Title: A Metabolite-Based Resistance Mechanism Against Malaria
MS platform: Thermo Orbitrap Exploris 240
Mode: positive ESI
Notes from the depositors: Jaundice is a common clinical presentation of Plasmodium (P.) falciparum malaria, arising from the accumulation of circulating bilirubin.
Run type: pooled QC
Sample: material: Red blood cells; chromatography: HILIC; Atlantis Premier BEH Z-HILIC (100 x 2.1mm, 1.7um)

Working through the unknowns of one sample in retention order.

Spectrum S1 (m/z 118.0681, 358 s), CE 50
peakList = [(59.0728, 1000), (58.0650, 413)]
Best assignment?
Tentative composition C5H12NS+. The spectrum may be mixed.
Fragment ions: m/z 58.0650 C3H8N+ loss of C2H4S

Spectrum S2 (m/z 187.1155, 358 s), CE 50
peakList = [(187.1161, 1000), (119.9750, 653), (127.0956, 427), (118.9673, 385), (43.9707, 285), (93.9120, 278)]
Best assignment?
Tentative composition C9H16NO3+. The selected precursor is its M+1 isotope peak. The spectrum may be mixed.

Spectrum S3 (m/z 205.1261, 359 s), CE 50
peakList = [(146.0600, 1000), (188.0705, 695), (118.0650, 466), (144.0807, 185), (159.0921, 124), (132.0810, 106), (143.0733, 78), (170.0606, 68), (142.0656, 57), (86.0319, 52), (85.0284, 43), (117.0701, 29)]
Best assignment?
Composition C9H18NO4+; not identified further. The selected precursor is its M+1 isotope peak. The spectrum may be mixed.

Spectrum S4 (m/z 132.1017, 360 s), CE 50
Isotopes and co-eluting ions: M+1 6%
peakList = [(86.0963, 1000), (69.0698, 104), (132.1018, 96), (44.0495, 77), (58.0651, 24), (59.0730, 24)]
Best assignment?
Likely Leucine, CC(C)CC(N)C(=O)O or a close isomer (C6H13NO2, [M+H]+). Class: Carboxylic acids and derivatives.
Ranked candidates for C6H13NO2 [M+H]+: Leucine, CC(C)CC(N)C(=O)O 0.82 | not listed 0.18
Fragment ions: m/z 44.0495 C2H6N+ loss of C4H8O2 | m/z 69.0698 C5H9+ loss of CH5NO2 | m/z 86.0963 C5H12N+ loss of CH2O2 | m/z 132.1018 C6H14NO2+ (precursor)

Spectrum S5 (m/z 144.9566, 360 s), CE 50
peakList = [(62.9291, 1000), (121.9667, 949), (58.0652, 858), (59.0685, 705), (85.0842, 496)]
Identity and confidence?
Reads as inorganic or metal-containing ion. This scan alone may not settle the call. The spectrum may be mixed.

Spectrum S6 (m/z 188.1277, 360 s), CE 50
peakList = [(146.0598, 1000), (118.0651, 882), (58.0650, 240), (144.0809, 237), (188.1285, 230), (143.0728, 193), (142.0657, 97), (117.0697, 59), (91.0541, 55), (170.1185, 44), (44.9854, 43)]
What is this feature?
Tentative composition C9H18NO3+. The spectrum may be mixed.

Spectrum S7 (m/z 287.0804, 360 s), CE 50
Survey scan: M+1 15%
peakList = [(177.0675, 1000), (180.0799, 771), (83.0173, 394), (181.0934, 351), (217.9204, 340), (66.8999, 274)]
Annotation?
Tentative composition C9H21O6P2+. This scan alone may not settle the call. Some main peaks are unassigned, so the spectrum may be mixed.

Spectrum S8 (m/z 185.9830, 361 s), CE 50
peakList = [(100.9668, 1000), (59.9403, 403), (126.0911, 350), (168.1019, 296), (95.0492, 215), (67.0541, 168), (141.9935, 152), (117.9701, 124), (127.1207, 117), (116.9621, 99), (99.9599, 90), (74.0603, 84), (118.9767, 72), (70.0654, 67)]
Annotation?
Reads as inorganic or metal-containing ion. This scan alone may not settle the call. The spectrum may be mixed.

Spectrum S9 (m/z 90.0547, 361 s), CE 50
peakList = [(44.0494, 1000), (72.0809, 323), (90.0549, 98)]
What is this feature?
Tentatively Alanine, CC(N)C(=O)O (C3H7NO2, [M+H]+).
Ranked candidates for C3H7NO2 [M+H]+: Alanine, CC(N)C(=O)O 0.51 | Sarcosine, CNCC(=O)O 0.13 | not listed 0.36
Fragment ions: m/z 44.0494 C2H6N+ loss of CH2O2 | m/z 90.0549 C3H8NO2+ (precursor)

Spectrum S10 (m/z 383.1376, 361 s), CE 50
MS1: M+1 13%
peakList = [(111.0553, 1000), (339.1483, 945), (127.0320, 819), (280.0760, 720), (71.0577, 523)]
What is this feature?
Tentative composition C16H23N4O5S+. Class: Lactams.
Ranked candidates for C16H22N4O5S [M+H]+: CC(O)C1C(=O)N2C(C(=O)O)=C(SC3CC(C(=O)N(C)C)N=C3N)CC12 0.15 | CC(O)C1C(=O)N2C(C(=O)O)=C(SC3CN(C(=N)CC(N)=O)C3)C(C)C12 0.06 | CNC(=O)C1CC(SC2=C(C(=O)O)N3C(=O)C(C(C)O)C3C2C)C(N)=N1 0.03 | not listed 0.76
Fragment ions: m/z 111.0553 C5H7N2O+ | m/z 127.0320 C5H7N2S+ | m/z 280.0760 C14H16O4S+• | m/z 339.1483 C15H23N4O3S+ loss of CO2

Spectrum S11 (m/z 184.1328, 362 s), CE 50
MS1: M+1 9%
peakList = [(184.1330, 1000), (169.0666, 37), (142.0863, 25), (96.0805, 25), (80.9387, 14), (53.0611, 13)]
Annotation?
Tentative composition C10H18NO2+.

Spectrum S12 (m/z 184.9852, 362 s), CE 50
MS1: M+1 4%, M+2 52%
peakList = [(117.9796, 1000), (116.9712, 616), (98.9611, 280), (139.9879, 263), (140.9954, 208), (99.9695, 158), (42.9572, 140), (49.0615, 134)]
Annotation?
Reads as inorganic or metal-containing ion.

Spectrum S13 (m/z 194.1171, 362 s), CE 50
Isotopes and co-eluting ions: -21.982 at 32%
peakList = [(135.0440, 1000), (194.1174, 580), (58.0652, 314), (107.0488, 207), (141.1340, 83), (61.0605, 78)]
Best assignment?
Precursor loses C3H9N to 135.0440. Formula: undetermined. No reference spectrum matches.

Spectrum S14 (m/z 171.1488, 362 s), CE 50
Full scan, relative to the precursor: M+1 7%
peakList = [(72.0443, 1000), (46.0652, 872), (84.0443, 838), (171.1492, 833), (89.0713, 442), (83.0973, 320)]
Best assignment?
Likely formula C9H18N2O ([M+H]+, ion C9H19N2O+). Class: Organic carbonic acids and derivatives.
Fragment ions: m/z 46.0652 C2H8N+ loss of C7H11NO | m/z 72.0443 C3H6NO+ loss of C6H13N | m/z 84.0443 C4H6NO+ loss of C5H13N | m/z 89.0713 C3H9N2O+ loss of C6H10 | m/z 171.1492 C9H19N2O+ (precursor)

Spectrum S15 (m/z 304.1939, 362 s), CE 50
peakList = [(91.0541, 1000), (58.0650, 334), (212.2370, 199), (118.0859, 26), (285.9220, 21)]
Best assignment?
Tentative composition C14H27N2O5+. The selected precursor is its M+1 isotope peak. The spectrum may be mixed.

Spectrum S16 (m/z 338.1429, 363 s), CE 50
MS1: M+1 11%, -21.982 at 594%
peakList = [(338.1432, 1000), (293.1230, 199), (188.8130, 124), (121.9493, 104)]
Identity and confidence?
Composition C12H21N5NaO5+; not identified further. This scan alone may not settle the call.

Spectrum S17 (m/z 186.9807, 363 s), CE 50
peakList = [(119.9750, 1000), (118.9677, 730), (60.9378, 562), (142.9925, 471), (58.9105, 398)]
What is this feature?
Reads as inorganic or metal-containing ion.

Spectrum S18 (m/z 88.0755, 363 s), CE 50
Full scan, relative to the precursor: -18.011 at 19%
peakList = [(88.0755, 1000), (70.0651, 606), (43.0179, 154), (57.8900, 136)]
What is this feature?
Likely formula C4H9NO ([M+H]+, ion C4H10NO+).
Ranked candidates for C4H9NO [M+H]+: 2-(1-Aziridinyl)ethanol, OCCN1CC1 0.32 | not listed 0.68
Fragment ions: m/z 43.0179 C2H3O+ loss of C2H7N | m/z 70.0651 C4H8N+ loss of H2O | m/z 88.0755 C4H10NO+ (precursor)

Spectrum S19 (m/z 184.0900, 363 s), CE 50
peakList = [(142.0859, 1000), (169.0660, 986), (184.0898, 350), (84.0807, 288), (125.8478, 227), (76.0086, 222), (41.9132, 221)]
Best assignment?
Tentative composition C8H14N3S+. The spectrum may be mixed.
Fragment ions: m/z 84.0807 C5H10N+ loss of C3H4N2S | m/z 169.0660 C7H11N3S+• | m/z 184.0898 C8H14N3S+ (precursor)
